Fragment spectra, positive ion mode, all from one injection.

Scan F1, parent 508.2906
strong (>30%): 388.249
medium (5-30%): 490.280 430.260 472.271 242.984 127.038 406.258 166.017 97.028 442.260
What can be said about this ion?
Precursor loses 2 H2O to 472.271. By mass alone: 97.028 C5H5O2+. RT = 17.4 min

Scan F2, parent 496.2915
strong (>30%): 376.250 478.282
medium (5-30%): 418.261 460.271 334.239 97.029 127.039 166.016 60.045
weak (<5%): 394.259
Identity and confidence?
Precursor loses H2O to 478.282, 2 H2O to 460.271. By mass alone: 127.039 C6H7O3+, 97.029 C5H5O2+, 60.045 C2H6NO+. RT = 17.5 min

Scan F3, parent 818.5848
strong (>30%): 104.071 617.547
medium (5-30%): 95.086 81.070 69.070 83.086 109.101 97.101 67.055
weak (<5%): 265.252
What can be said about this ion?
By mass alone: 109.101 C8H13+, 104.071 C4H10NO2+, 97.101 C7H13+, 95.086 C7H11+, 83.086 C6H11+, 81.070 C6H9+, 69.070 C5H9+, 67.055 C5H7+. RT = 17.0 min

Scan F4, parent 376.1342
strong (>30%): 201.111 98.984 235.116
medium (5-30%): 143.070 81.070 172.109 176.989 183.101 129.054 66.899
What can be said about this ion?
Precursor loses C2H8NO4P to 235.116. By mass alone: 143.070 C7H11O3+, 81.070 C6H9+. Candidate ion formulas, none certain: C17H23NNaO7+ (76% of fragment height). RT = 17.1 min

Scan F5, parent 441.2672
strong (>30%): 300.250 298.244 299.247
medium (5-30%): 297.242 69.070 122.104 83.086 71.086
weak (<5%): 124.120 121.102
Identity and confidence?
Precursor loses C2H8NO4P to 300.250. By mass alone: 83.086 C6H11+, 71.086 C5H11+, 69.070 C5H9+. RT = 17.1 min

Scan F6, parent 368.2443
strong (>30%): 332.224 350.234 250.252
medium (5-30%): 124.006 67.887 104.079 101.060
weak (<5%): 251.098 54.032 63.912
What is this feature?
Precursor loses H2O to 350.234, 2 H2O to 332.224. By mass alone: 101.060 C5H9O2+. Candidate ion formulas, none certain: C17H38NO5S+ (59% of fragment height); C19H35N3O2P+ (74% of fragment height). RT = 16.6 min

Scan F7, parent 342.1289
strong (>30%): 201.111 [C10H17O4+]
medium (5-30%): 81.070 [C6H9+] 127.075 [C7H11O2+] 145.085 [C7H13O3+]
weak (<5%): 99.081 109.065
What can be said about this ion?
Tentative composition C12H25NO8P+. Likely class: Glycerophospholipids. RT = 17.0 min

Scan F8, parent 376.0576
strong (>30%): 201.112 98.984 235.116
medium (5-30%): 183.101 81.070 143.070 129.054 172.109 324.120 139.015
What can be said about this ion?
By mass alone: 143.070 C7H11O3+, 129.054 C6H9O3+, 81.070 C6H9+. RT = 17.1 min

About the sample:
Sample origin: Lutibacter flavus
MS platform: Q Exactive Plus
Preparation in this study: Bacterial metabolite extracts analysed on a Q Exactive Plus LC-MS/MS.
Sample: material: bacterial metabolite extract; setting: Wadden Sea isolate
Study: microbeMASST submission MPI Bremen
Tags: Bacteria, Metabolite extract
